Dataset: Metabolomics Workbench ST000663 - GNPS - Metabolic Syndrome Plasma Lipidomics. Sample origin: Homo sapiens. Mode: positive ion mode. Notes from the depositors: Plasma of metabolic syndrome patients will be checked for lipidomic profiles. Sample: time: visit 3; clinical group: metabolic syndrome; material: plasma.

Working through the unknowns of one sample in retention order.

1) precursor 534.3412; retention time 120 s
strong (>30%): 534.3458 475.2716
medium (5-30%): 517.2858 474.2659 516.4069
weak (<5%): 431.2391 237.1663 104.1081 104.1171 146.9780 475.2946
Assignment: Neutral losses: C3H9N to 475.2716. Fragments with one fitting formula: 104.1171 C4H14N3+, 104.1081 C5H14NO+. No formula scored well. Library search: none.

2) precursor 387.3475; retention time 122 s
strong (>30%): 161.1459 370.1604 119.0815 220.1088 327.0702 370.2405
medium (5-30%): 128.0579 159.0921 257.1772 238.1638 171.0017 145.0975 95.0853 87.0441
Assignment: Fragments with one fitting formula: 95.0853 C7H11+, 87.0441 C4H7O2+. No formula scored well. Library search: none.

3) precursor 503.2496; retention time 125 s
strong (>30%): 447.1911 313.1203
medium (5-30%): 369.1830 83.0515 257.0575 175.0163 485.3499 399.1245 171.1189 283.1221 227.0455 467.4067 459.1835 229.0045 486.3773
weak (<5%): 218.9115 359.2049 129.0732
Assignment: Tentative formulas, best first: C23H40N2O8P+ (score 0.11, explains 62%). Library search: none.

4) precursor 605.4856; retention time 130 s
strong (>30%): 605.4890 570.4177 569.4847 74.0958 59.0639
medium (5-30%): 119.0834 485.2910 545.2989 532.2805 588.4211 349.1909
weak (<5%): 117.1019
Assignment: Fragments with one fitting formula: 117.1019 C5H13N2O+, 74.0958 C4H12N+. No formula scored well. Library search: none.

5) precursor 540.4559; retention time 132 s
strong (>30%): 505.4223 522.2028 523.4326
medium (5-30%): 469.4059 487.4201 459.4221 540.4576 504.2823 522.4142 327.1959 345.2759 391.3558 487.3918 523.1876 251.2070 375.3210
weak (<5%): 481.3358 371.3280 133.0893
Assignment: Neutral losses: NH3 to 523.4326, H2O + NH3 to 505.4223. No formula scored well. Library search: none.

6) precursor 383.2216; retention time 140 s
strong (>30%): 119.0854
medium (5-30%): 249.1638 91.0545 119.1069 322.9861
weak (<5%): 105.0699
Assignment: Ion formula C24H31O4+; adduct and structure open. A better scan would help confirm this.
Assigned peaks: 91.0545: C7H7+ | 105.0699: C8H9+ | 119.0854: C9H11+ | 119.1069: C6H15O2+ | 249.1638: C19H21+

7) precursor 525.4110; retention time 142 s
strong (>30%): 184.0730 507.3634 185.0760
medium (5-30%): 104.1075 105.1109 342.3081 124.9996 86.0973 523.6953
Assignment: Fragments with one fitting formula: 104.1075 C5H14NO+, 86.0973 C5H12N+. Possible markers: 104.1075 (choline). No formula scored well. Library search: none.

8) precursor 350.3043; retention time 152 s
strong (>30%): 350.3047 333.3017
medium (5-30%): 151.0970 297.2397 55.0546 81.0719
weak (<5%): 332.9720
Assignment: Best ion formula, uncertain: C22H40NO2+.
Structure candidates for C22H39NO2 [M+H]+, most likely first: CCCCCC(O)C=CC1C(O)CC2C=C(CCCCCCN)CC21: 0.12 | CCCCC(O)C=CC1C(O)CC2C=C(CCCCCN(C)C)CC21: 0.09 | CCCCCC(O)C=CC1C(O)CC2C=C(CCCCCNC)CC21: 0.06 | CCCCC(C)CC(O)C=CC1C(O)CC2C=C(CCCCN)CC21: 0.05 | not listed: 0.68
Assigned peaks: 55.0546: C4H7+ | 333.3017: C22H39NO+• | 350.3047: C22H40NO2+ (precursor)
